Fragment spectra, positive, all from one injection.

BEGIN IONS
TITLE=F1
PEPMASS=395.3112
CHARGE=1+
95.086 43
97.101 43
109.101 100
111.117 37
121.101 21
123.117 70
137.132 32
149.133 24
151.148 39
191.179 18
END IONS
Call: By mass alone: 151.148 C11H19+, 149.133 C11H17+, 137.132 C10H17+, 123.117 C9H15+, 121.101 C9H13+, 111.117 C8H15+, 109.101 C8H13+, 97.101 C7H13+, 95.086 C7H11+. Tentative formulas, best first: C19H43N2O6+ (score 0.28, explains 91%). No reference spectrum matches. It comes off at 4655 s.

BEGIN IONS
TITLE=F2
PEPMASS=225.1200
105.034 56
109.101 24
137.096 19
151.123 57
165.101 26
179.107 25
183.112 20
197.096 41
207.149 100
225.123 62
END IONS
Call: No confident formula. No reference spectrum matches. It comes off at 4680 s.

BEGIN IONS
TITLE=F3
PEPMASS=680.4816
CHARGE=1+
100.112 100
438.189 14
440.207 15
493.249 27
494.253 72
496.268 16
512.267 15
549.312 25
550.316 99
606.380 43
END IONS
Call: By mass alone: 100.112 C6H14N+. No confident formula. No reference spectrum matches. It comes off at 4602 s.

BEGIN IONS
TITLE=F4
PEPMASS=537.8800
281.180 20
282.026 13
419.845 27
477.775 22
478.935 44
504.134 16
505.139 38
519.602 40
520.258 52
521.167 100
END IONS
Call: Reads as inorganic or metal-containing ion. This scan alone may not settle the call. It comes off at 4724 s.

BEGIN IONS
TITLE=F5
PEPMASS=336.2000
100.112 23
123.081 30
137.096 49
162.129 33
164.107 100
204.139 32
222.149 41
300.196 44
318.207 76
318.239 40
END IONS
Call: By mass alone: 164.107 C10H14NO+, 137.096 C9H13O+, 123.081 C8H11O+, 100.112 C6H14N+. No confident formula. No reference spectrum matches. It comes off at 4682 s.

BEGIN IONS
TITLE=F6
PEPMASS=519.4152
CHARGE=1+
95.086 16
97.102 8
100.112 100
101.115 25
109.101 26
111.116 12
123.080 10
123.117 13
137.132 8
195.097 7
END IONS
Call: Tentative formulas, best first: C31H55N2O4+ (score 0.62, explains 66%). If right, neutral C31H54N2O4, [M+H]+. Under C31H55N2O4+: peaks explained: 137.132 C10H17+, 123.117 C9H15+, 123.080 C8H11O+, 111.116 C8H15+, 109.101 C8H13+, 100.112 C6H14N+, 97.102 C7H13+, 95.086 C7H11+. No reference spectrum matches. It comes off at 4597 s.

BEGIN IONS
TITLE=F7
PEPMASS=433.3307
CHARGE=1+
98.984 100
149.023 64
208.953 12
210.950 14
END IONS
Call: Best ion formula, uncertain: C27H45O4+. Some main peaks are unassigned, so the spectrum may be mixed. It comes off at 4618 s.

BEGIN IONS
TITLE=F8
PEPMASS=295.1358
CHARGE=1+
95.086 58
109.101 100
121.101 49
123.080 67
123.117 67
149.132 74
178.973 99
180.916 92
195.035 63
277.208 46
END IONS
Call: Reads as siloxane background ion. This scan alone may not settle the call. It comes off at 4642 s.

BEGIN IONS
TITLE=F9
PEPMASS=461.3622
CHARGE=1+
100.112 13
149.023 100 C8H5O3+
167.034 4 C8H7O4+
387.170 7
END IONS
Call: Ion C29H49O4+, likely [M+H]+ of C29H48O4; structure open. Likely class: Benzene and substituted derivatives. It comes off at 4635 s.
Ranked candidates for C29H48O4 [M+H]+: 0.16 1-O-decyl 2-O-undecyl benzene-1,2-dicarboxylate, CCCCCCCCCCCOC(=O)c1ccccc1C(=O)OCCCCCCCCCC; 0.10 2-henicosoxycarbonylbenzoic acid, CCCCCCCCCCCCCCCCCCCCCOC(=O)c1ccccc1C(=O)O; 0.03 2-O-heptan-2-yl 1-O-tetradecyl benzene-1,2-dicarboxylate, CCCCCCCCCCCCCCOC(=O)c1ccccc1C(=O)OC(C)CCCCC; 0.71 other

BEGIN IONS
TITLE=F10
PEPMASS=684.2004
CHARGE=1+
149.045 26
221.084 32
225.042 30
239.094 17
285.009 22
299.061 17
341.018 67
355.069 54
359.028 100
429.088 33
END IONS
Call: By mass alone: 149.045 C5H9O5+. No confident formula. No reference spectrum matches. It comes off at 4673 s.

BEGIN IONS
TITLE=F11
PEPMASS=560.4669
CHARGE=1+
100.087 3
100.112 100 C6H14N+
106.901 3
121.101 4 C9H13+
130.005 3
174.941 3
176.060 3
249.744 3
308.067 3
400.762 3
END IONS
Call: Best ion formula, uncertain: C35H62NO4+. It comes off at 4698 s.

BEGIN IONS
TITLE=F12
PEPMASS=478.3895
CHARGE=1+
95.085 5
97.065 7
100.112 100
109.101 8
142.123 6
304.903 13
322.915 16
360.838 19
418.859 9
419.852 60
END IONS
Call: By mass alone: 142.123 C8H16NO+, 109.101 C8H13+, 100.112 C6H14N+, 97.065 C6H9O+. No confident formula. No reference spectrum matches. It comes off at 4601 s.

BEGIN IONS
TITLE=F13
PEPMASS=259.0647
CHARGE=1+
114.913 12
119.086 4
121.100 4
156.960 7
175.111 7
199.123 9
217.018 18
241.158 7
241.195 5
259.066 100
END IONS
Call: Mass differences fit C3H6 to 217.018. By mass alone: 119.086 C9H11+. No confident formula. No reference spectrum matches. It comes off at 4611 s.

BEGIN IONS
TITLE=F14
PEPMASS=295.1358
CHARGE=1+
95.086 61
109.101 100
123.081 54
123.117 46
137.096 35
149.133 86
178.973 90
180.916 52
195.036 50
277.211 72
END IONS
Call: By mass alone: 149.133 C11H17+, 137.096 C9H13O+, 123.117 C9H15+, 123.081 C8H11O+, 109.101 C8H13+, 95.086 C7H11+. No confident formula. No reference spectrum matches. It comes off at 4703 s.

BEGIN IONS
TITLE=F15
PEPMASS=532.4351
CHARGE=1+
100.112 100 C6H14N+
133.086 10
277.216 5 C18H29O2+
472.875 9
490.883 4
END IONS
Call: Best ion formula, uncertain: C33H58NO4+. This scan alone may not settle the call. It comes off at 4704 s.

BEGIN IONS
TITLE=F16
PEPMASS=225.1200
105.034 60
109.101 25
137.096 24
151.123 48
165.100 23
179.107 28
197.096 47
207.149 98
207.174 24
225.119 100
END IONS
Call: Mass differences fit C2H4O2 to 165.100. No confident formula. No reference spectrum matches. It comes off at 4747 s.

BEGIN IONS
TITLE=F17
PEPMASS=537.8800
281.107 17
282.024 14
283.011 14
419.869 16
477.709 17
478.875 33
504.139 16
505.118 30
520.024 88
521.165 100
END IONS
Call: Reads as inorganic or metal-containing ion. This scan alone may not settle the call. It comes off at 4663 s.

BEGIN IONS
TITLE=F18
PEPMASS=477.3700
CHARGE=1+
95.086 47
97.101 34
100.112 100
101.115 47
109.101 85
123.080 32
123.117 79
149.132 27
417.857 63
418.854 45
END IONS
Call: By mass alone: 149.132 C11H17+, 123.117 C9H15+, 109.101 C8H13+, 100.112 C6H14N+, 97.101 C7H13+, 95.086 C7H11+. Tentative formulas, best first: C28H49N2O4+ (score 0.10, explains 67%). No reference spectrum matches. It comes off at 4653 s.

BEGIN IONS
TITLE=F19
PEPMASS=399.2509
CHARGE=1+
98.984 13 H4O4P+
100.112 7
101.060 9 C5H9O2+
101.096 16 C6H13O+
111.044 17 C6H7O2+
129.054 10 C6H9O3+
143.010 22 C2H8O5P+
199.073 100 C6H16O5P+
267.120 7
299.161 21 C12H28O6P+
END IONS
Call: Likely Tri(butoxyethyl)phosphate, CCCCOCCOP(=O)(OCCOCCCC)OCCOCCCC or a close isomer (C18H39O7P, [M+H]+). Likely class: Organic phosphoric acids and derivatives. It comes off at 4735 s.
Ranked candidates for C18H39O7P [M+H]+: 0.44 Tri(butoxyethyl)phosphate, CCCCOCCOP(=O)(OCCOCCCC)OCCOCCCC; 0.56 other

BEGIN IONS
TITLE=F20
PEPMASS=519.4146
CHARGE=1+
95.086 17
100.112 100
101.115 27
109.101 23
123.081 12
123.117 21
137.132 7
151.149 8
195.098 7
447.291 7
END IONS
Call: By mass alone: 151.149 C11H19+, 137.132 C10H17+, 123.117 C9H15+, 109.101 C8H13+, 100.112 C6H14N+, 95.086 C7H11+. Tentative formulas, best first: C31H55N2O4+ (score 0.36, explains 48%). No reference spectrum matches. It comes off at 4658 s.

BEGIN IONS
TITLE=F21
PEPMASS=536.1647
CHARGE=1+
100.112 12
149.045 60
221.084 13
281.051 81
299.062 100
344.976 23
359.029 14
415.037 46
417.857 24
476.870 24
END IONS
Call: By mass alone: 100.112 C6H14N+. No confident formula. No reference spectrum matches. It comes off at 4629 s.

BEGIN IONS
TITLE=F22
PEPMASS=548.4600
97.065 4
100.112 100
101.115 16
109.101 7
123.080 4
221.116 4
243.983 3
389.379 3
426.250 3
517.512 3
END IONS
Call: By mass alone: 109.101 C8H13+, 100.112 C6H14N+. No confident formula. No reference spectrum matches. It comes off at 4700 s.

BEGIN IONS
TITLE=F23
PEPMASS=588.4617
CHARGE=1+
100.112 100 C6H14N+
109.101 10 C8H13+
123.080 8 C8H11O+
148.111 4
236.759 5
259.901 5
303.883 4
345.381 4
470.780 4
534.427 5
END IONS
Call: Best ion formula, uncertain: C36H62NO5+. This scan alone may not settle the call. It comes off at 4631 s.

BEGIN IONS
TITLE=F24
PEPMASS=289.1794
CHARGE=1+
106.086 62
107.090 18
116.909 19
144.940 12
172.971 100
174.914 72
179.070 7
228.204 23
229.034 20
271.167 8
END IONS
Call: Best ion formula, uncertain: C18H25O3+. This scan alone may not settle the call. Some main peaks are unassigned, so the spectrum may be mixed. It comes off at 4733 s.

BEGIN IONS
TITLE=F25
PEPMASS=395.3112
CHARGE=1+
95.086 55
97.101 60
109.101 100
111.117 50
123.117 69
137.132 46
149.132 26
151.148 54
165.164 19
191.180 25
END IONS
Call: By mass alone: 165.164 C12H21+, 151.148 C11H19+, 149.132 C11H17+, 137.132 C10H17+, 123.117 C9H15+, 111.117 C8H15+, 109.101 C8H13+, 97.101 C7H13+, 95.086 C7H11+. Tentative formulas, best first: C19H43N2O6+ (score 0.12, explains 83%). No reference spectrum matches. It comes off at 4710 s.

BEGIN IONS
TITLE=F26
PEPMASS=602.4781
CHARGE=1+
95.085 6
100.112 100 C6H14N+
123.081 5 C8H11O+
142.123 6 C8H16NO+
151.978 4
212.195 6
394.261 5
438.394 4 C27H52NO3+
497.547 5
END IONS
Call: Best ion formula, uncertain: C37H64NO5+. This scan alone may not settle the call. It comes off at 4630 s.

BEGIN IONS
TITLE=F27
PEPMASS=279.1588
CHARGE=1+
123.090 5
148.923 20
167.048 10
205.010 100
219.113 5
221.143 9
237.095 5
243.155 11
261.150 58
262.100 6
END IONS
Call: Best ion formula, uncertain: C16H23O4+. Some main peaks are unassigned, so the spectrum may be mixed. It comes off at 4731 s.

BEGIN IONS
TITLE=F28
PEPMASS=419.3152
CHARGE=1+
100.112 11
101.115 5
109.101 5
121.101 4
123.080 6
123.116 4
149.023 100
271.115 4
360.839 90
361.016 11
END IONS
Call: [M+H]+ of C26H42O4; a weak lead is Diisononyl phthalate, CC(C)CCCCCCOC(=O)c1ccccc1C(=O)OCCCCCCC(C)C or something close to it. It comes off at 4761 s.

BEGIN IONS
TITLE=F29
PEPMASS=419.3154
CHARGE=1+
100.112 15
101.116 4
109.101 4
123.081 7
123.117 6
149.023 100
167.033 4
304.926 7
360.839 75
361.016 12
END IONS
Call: [M+H]+ of C26H42O4; a weak lead is Diisononyl phthalate, CC(C)CCCCCCOC(=O)c1ccccc1C(=O)OCCCCCCC(C)C or something close to it. It comes off at 4691 s.

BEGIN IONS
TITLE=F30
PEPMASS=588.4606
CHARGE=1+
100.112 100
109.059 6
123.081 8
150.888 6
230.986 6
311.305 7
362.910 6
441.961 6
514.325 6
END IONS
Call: By mass alone: 123.081 C8H11O+, 100.112 C6H14N+. No confident formula. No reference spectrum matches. It comes off at 4749 s.

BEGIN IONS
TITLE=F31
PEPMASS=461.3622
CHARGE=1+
100.112 11
149.023 100 C8H5O3+
387.171 8
389.251 4
461.363 5 precursor
END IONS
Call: Ion C29H49O4+, likely [M+H]+ of C29H48O4; structure open. Likely class: Benzene and substituted derivatives. It comes off at 4696 s.
Ranked candidates for C29H48O4 [M+H]+: 0.16 1-O-decyl 2-O-undecyl benzene-1,2-dicarboxylate, CCCCCCCCCCCOC(=O)c1ccccc1C(=O)OCCCCCCCCCC; 0.10 2-henicosoxycarbonylbenzoic acid, CCCCCCCCCCCCCCCCCCCCCOC(=O)c1ccccc1C(=O)O; 0.03 2-O-heptan-2-yl 1-O-tetradecyl benzene-1,2-dicarboxylate, CCCCCCCCCCCCCCOC(=O)c1ccccc1C(=O)OC(C)CCCCC; 0.71 other

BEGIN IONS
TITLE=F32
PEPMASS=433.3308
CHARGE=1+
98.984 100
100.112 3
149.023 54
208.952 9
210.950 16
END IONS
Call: Best ion formula, uncertain: C27H45O4+. Some main peaks are unassigned, so the spectrum may be mixed. It comes off at 4688 s.

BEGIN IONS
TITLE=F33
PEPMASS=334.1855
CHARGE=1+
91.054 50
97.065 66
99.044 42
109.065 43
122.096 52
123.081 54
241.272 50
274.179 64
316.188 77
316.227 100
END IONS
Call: By mass alone: 123.081 C8H11O+, 122.096 C8H12N+, 109.065 C7H9O+, 99.044 C5H7O2+, 97.065 C6H9O+, 91.054 C7H7+. No confident formula. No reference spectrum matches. It comes off at 4740 s.

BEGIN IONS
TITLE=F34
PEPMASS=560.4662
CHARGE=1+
100.112 100 C6H14N+
123.081 4
151.970 3
164.107 4 C10H14NO+
222.997 3
435.475 3
END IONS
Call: Best ion formula, uncertain: C35H62NO4+. It comes off at 4638 s.

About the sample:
Sample origin: Mus musculus
Acquired on: LTQ Orbitrap Velos
Time: 2 days
Material: lung
Method: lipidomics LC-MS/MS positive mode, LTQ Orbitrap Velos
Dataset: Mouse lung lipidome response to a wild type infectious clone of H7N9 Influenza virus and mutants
Tags: omics, lipidomics, H7N9
